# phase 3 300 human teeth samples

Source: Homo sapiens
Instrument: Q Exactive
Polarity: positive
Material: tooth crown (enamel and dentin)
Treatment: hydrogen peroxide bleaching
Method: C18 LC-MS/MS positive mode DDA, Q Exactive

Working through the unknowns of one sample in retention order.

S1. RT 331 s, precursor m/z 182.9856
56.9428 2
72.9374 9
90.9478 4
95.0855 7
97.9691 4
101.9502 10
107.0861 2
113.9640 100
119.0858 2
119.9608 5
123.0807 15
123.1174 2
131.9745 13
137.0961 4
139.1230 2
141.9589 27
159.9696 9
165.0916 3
Reads as inorganic or metal-containing ion.

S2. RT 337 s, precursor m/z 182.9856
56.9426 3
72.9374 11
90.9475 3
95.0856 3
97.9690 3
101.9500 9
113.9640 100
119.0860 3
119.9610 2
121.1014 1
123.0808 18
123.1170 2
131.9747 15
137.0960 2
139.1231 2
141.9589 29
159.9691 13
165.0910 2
Reads as inorganic or metal-containing ion.

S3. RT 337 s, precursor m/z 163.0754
57.0706 3
59.9069 2
105.0338 100 C7H5O+ (C3H6O lost)
116.0709 12
163.0755 34 precursor
Ion C10H11O2+, likely [M+H]+ of C10H10O2; structure open.
Candidates for C10H10O2 [M+H]+, with the chance of each: Allyl benzoate, C=CCOC(=O)c1ccccc1: 0.25; 1-hexa-1,3,5-triynoxybutan-2-ol, C#CC#CC#COCC(O)CC: 0.11; 1-(7-methoxycyclohepta-1,3,4,6-tetraen-1-yl)ethanone, COC1=CC=C=CC=C1C(C)=O: 0.08; not listed: 0.56

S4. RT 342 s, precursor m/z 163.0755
105.0337 100 C7H5O+ (C3H6O lost)
116.0709 10
129.0855 3
140.0924 3
154.0583 3
163.0754 43 precursor
Ion C10H11O2+, likely [M+H]+ of C10H10O2; structure open.
Candidates for C10H10O2 [M+H]+, with the chance of each: Allyl benzoate, C=CCOC(=O)c1ccccc1: 0.25; Benzoylacetone, CC(=O)CC(=O)c1ccccc1: 0.09; 1-(7-methoxycyclohepta-1,3,4,6-tetraen-1-yl)ethanone, COC1=CC=C=CC=C1C(C)=O: 0.03; not listed: 0.63

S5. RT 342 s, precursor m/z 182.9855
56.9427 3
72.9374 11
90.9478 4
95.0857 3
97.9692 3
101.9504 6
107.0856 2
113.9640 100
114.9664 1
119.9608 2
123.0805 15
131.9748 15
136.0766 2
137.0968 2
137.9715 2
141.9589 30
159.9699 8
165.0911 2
Reads as inorganic or metal-containing ion.

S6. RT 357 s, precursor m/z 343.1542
91.0544 1
95.0494 2
105.0337 76 C7H5O+
106.0371 9
163.0756 100 C10H11O2+
164.0791 18
Tentatively Di(propylene glycol) dibenzoate, CC(COCC(C)OC(=O)c1ccccc1)OC(=O)c1ccccc1 (C20H22O5, [M+H]+). Likely class: Benzene and substituted derivatives.
Candidates for C20H22O5 [M+H]+, with the chance of each: Di(propylene glycol) dibenzoate, CC(COCC(C)OC(=O)c1ccccc1)OC(=O)c1ccccc1: 0.61; 2-(2-benzoyloxypropoxy)propyl benzoate, CC(COC(=O)c1ccccc1)OCC(C)OC(=O)c1ccccc1: 0.11; 3-(3-benzoyloxypropoxy)propyl benzoate, O=C(OCCCOCCCOC(=O)c1ccccc1)c1ccccc1: 0.10; 2-(1-benzoyloxypropan-2-yloxy)propyl benzoate, CC(COC(=O)c1ccccc1)OC(C)COC(=O)c1ccccc1: 0.09; not listed: 0.09

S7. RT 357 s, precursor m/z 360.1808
105.0337 37 C7H5O+
106.0369 4
163.0756 100 C10H11O2+
164.0791 20
165.0819 1
Tentatively Di(propylene glycol) dibenzoate, CC(COCC(C)OC(=O)c1ccccc1)OC(=O)c1ccccc1 (C20H22O5, [M+NH4]+). Likely class: Benzene and substituted derivatives.
Candidates for C20H22O5 [M+NH4]+, with the chance of each: Di(propylene glycol) dibenzoate, CC(COCC(C)OC(=O)c1ccccc1)OC(=O)c1ccccc1: 0.63; 2-(2-benzoyloxypropoxy)propyl benzoate, CC(COC(=O)c1ccccc1)OCC(C)OC(=O)c1ccccc1: 0.14; 2-(1-benzoyloxypropan-2-yloxy)propyl benzoate, CC(COC(=O)c1ccccc1)OC(C)COC(=O)c1ccccc1: 0.06; 3-(3-benzoyloxypropoxy)propyl benzoate, O=C(OCCCOCCCOC(=O)c1ccccc1)c1ccccc1: 0.04; not listed: 0.13

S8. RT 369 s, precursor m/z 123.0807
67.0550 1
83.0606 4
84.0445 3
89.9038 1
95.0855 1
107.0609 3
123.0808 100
Ion formula C8H11O+; adduct and structure open. This scan alone may not settle the call.

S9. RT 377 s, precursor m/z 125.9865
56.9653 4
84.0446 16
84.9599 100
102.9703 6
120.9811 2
Probably not a sample metabolite as such: calcium adduct ion, CaC3H4NO2+.

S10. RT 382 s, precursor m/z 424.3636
57.0704 2
71.0858 2
84.0810 2
87.0442 2
89.0599 100
90.0631 2
107.9670 2
133.0864 75
134.0897 2
151.0968 5 C6H15O4+
177.1131 8
195.1232 5 C8H19O5+
239.1264 2
239.1492 21 C10H23O6+
256.9673 1
405.4572 1
Likely Laureth-5, CCCCCCCCCCCCOCCOCCOCCOCCOCCO or a close isomer (C22H46O6, [M+NH4]+). Likely class: Organooxygen compounds.
Candidates for C22H46O6 [M+NH4]+, with the chance of each: Laureth-5, CCCCCCCCCCCCOCCOCCOCCOCCOCCO: 0.49; CCCCCCCCCCC(C)OCCOCCOCCOCCOCCO: 0.17; CCCCCCCCCC(CC)OCCOCCOCCOCCOCCO: 0.09; CCCCCCCC(CCCC)OCCOCCOCCOCCOCCO: 0.04; not listed: 0.21

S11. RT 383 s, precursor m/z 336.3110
57.0704 2
71.0858 1
80.9480 2
85.1013 1
89.0599 100
90.0631 2
97.0649 2
107.0707 3
107.9672 3
112.0833 1
122.0050 1
123.0809 2
132.0885 1
133.0863 15
151.0969 71 C6H15O4+
152.1004 3
161.9416 1
234.8660 1
Likely Triethylene Glycol Monododecyl Ether, CCCCCCCCCCCCOCCOCCOCCO or a close isomer (C18H38O4, [M+NH4]+). Likely class: Organooxygen compounds.
Candidates for C18H38O4 [M+NH4]+, with the chance of each: Triethylene Glycol Monododecyl Ether, CCCCCCCCCCCCOCCOCCOCCO: 0.78; 2-[2-(2-dodecan-2-yloxyethoxy)ethoxy]ethanol, CCCCCCCCCCC(C)OCCOCCOCCO: 0.05; 2-[2-(2-dodecan-3-yloxyethoxy)ethoxy]ethanol, CCCCCCCCCC(CC)OCCOCCOCCO: 0.04; not listed: 0.13

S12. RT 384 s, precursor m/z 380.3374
57.0704 2
71.0859 1
89.0599 100
90.0632 9
107.0705 9 C4H11O3+
133.0863 52
134.0896 7
151.0970 10 C6H15O4+
177.1126 7
178.1162 2
195.1233 44 C8H19O5+
196.1267 8
Tentatively 3,6,9,12-Tetraoxatetracosan-1-ol, CCCCCCCCCCCCOCCOCCOCCOCCO or a related isomer (C20H42O5, [M+NH4]+). Likely class: Organooxygen compounds.
Candidates for C20H42O5 [M+NH4]+, with the chance of each: 3,6,9,12-Tetraoxatetracosan-1-ol, CCCCCCCCCCCCOCCOCCOCCOCCO: 0.69; 2-[2-[2-(2-dodecan-2-yloxyethoxy)ethoxy]ethoxy]ethanol, CCCCCCCCCCC(C)OCCOCCOCCOCCO: 0.09; 2-[2-[2-(2-dodecan-3-yloxyethoxy)ethoxy]ethoxy]ethanol, CCCCCCCCCC(CC)OCCOCCOCCOCCO: 0.06; not listed: 0.16

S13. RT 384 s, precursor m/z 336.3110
57.0706 3
89.0599 100
90.0632 4
91.9251 3
107.0706 5 C4H11O3+
133.0867 18
151.0969 76 C6H15O4+
152.0997 5
199.0106 3
Likely Triethylene Glycol Monododecyl Ether, CCCCCCCCCCCCOCCOCCOCCO or a close isomer (C18H38O4, [M+NH4]+). Likely class: Organooxygen compounds.
Candidates for C18H38O4 [M+NH4]+, with the chance of each: Triethylene Glycol Monododecyl Ether, CCCCCCCCCCCCOCCOCCOCCO: 0.78; 2-[2-(2-dodecan-2-yloxyethoxy)ethoxy]ethanol, CCCCCCCCCCC(C)OCCOCCOCCO: 0.05; 2-[2-(2-dodecan-3-yloxyethoxy)ethoxy]ethanol, CCCCCCCCCC(CC)OCCOCCOCCO: 0.04; not listed: 0.13

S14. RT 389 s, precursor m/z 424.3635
57.0704 19 C4H9+
69.0705 3
71.0858 18 C5H11+
73.0653 4 C4H9O+
85.1013 13 C6H13+
87.0443 3
89.0599 100
97.0650 2
107.0706 3
107.9669 9
123.0808 2
133.0863 50
134.0899 3
151.0965 6 C6H15O4+
177.1124 5
195.1246 3
239.1487 9 C10H23O6+
402.6823 2
Tentatively Laureth-5, CCCCCCCCCCCCOCCOCCOCCOCCOCCO or a related isomer (C22H46O6, [M+NH4]+).
Candidates for C22H46O6 [M+NH4]+, with the chance of each: Laureth-5, CCCCCCCCCCCCOCCOCCOCCOCCOCCO: 0.68; CCCCCC(C)CCCCCOCCOCCOCCOCCOCCO: 0.07; CCCCCCCCC(C)CCOCCOCCOCCOCCOCCO: 0.06; CCCCCCC(C)CCCCOCCOCCOCCOCCOCCO: 0.03; not listed: 0.16

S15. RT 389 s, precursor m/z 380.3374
57.0704 22 C4H9+
71.0859 17 C5H11+
73.0652 3
83.0860 3
85.1013 18 C6H13+
89.0599 100
90.9767 6
97.0647 3
97.1012 3
107.0705 6 C4H11O3+
107.9670 6
113.0597 3
133.0863 48
149.0249 3
151.0967 4 C6H15O4+
177.1122 5
195.1234 20 C8H19O5+
363.2562 2
Likely 3,6,9,12-Tetraoxatetracosan-1-ol, CCCCCCCCCCCCOCCOCCOCCOCCO or a close isomer (C20H42O5, [M+NH4]+). Likely class: Organooxygen compounds.
Candidates for C20H42O5 [M+NH4]+, with the chance of each: 3,6,9,12-Tetraoxatetracosan-1-ol, CCCCCCCCCCCCOCCOCCOCCOCCO: 0.80; 2-[2-[2-[2-(5-methylundecoxy)ethoxy]ethoxy]ethoxy]ethanol, CCCCCCC(C)CCCCOCCOCCOCCOCCO: 0.05; not listed: 0.15

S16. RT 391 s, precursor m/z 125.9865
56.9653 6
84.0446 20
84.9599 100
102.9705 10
Probably not a sample metabolite as such: calcium adduct ion, CaC3H4NO2+.

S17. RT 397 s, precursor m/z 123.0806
59.0682 1
81.0702 2 C6H9+ (C2H2O lost)
95.0855 2 C7H11+ (CO lost)
123.0807 100 precursor
Ion C8H11O+, likely [M+H]+ of C8H10O; structure open.
Candidates for C8H10O [M+H]+, with the chance of each: 2-methylbicyclo[3.1.0]hex-2-ene-6-carbaldehyde, CC1=CCC2C(C=O)C12: 0.09; 3-cyclopent-3-en-1-ylidenepropanal, O=CCC=C1CC=CC1: 0.04; bicyclo[4.1.0]hept-2-ene-7-carbaldehyde, O=CC1C2C=CCCC12: 0.04; 4,4-dimethyl-5-methylidenecyclopent-2-en-1-one, C=C1C(=O)C=CC1(C)C: 0.04; not listed: 0.79

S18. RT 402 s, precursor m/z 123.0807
67.0545 2 C5H7+ (C3H4O lost)
79.0178 2 C5H3O+ (C3H8 lost)
95.0856 2 C7H11+ (CO lost)
108.0681 2
123.0808 100 precursor
Ion C8H11O+, likely [M+H]+ of C8H10O; structure open.
Candidates for C8H10O [M+H]+, with the chance of each: 2-Phenylethanol, OCCc1ccccc1: 0.26; 1-cyclopent-2-en-1-ylprop-2-en-1-one, C=CC(=O)C1C=CCC1: 0.05; 4-methylidenecyclohexene-1-carbaldehyde, C=C1CC=C(C=O)CC1: 0.04; not listed: 0.65

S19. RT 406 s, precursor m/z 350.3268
57.0705 2
71.0859 2
85.1014 1
89.0599 100
90.0632 7
95.0856 2
107.0705 5 C4H11O3+
109.1015 2
133.0864 15
134.0898 2
151.0968 67 C6H15O4+
152.1003 7
Tentatively 2-[2-(2-tridecoxyethoxy)ethoxy]ethanol, CCCCCCCCCCCCCOCCOCCOCCO or a related isomer (C19H40O4, [M+NH4]+). Likely class: Organooxygen compounds.
Candidates for C19H40O4 [M+NH4]+, with the chance of each: 2-[2-(2-tridecoxyethoxy)ethoxy]ethanol, CCCCCCCCCCCCCOCCOCCOCCO: 0.50; 2-[2-(2-tridecan-2-yloxyethoxy)ethoxy]ethanol, CCCCCCCCCCCC(C)OCCOCCOCCO: 0.09; not listed: 0.41

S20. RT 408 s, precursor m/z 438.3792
57.0705 2
71.0858 3
85.1016 2
87.0443 2
89.0599 100
90.0630 2
107.9671 2
133.0863 75
134.0896 4
151.0971 5 C6H15O4+
177.1125 6
195.1229 5 C8H19O5+
236.0048 2
239.1490 20 C10H23O6+
411.8987 2
Ion C23H52NO6+, likely [M+NH4]+ of C23H48O6; structure open. Likely class: Organooxygen compounds.
Candidates for C23H48O6 [M+NH4]+, with the chance of each: 2-[2-[2-[2-(2-tridecoxyethoxy)ethoxy]ethoxy]ethoxy]ethanol, CCCCCCCCCCCCCOCCOCCOCCOCCOCCO: 0.13; CCCCCCCCCCCC(C)OCCOCCOCCOCCOCCO (in silico): 0.08; CCCCCCCC(CCCCC)OCCOCCOCCOCCOCCO: 0.03; not listed: 0.76

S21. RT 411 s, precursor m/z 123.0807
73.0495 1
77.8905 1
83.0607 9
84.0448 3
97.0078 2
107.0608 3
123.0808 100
Tentative composition C8H11O+. This scan alone may not settle the call.

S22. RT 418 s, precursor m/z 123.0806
50.9285 2
81.0699 2 C6H9+ (C2H2O lost)
95.0855 3 C7H11+ (CO lost)
123.0807 100 precursor
Ion C8H11O+, likely [M+H]+ of C8H10O; structure open.
Candidates for C8H10O [M+H]+, with the chance of each: 2-methylbicyclo[3.1.0]hex-2-ene-6-carbaldehyde, CC1=CCC2C(C=O)C12: 0.09; 3-methylidenehepta-5,6-dien-2-one, C=C=CCC(=C)C(C)=O: 0.06; not listed: 0.85

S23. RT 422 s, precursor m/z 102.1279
58.0656 3 C3H8N+ (C3H8 lost)
59.0609 12
60.0449 1
60.0643 1
72.0812 2 C4H10N+ (C2H6 lost)
74.0968 13 C4H12N+ (C2H4 lost)
88.0236 1
102.1280 100 precursor
[M+H]+ of C6H15N, probably Triethylamine, CCN(CC)CC. Likely class: Organonitrogen compounds.
Candidates for C6H15N [M+H]+, with the chance of each: Triethylamine, CCN(CC)CC: 0.79; not listed: 0.21

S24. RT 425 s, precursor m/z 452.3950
57.0705 2
77.9633 1
85.1014 2
89.0599 100
90.0634 2
107.0703 1
133.0863 68
134.0898 2
151.0966 4 C6H15O4+
177.1126 6
195.1232 5 C8H19O5+
239.1493 18 C10H23O6+
322.6594 1
Likely CCCCCCCCCCCCCCOCCOCCOCCOCCOCCO or a close isomer (C24H50O6, [M+NH4]+). Likely class: Organooxygen compounds.
Candidates for C24H50O6 [M+NH4]+, with the chance of each: CCCCCCCCCCCCCCOCCOCCOCCOCCOCCO: 0.74; not listed: 0.26

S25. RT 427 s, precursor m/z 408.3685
57.0704 1
71.0860 2
85.1012 1
89.0599 100
90.0632 8
107.0704 8 C4H11O3+
107.0969 2
133.0863 51
134.0896 5
151.0962 9 C6H15O4+
177.1130 7
195.1235 43 C8H19O5+
196.1265 6
Tentatively 2-[2-[2-(2-tetradecoxyethoxy)ethoxy]ethoxy]ethanol, CCCCCCCCCCCCCCOCCOCCOCCOCCO or a related isomer (C22H46O5, [M+NH4]+).
Candidates for C22H46O5 [M+NH4]+, with the chance of each: 2-[2-[2-(2-tetradecoxyethoxy)ethoxy]ethoxy]ethanol, CCCCCCCCCCCCCCOCCOCCOCCOCCO: 0.65; not listed: 0.35
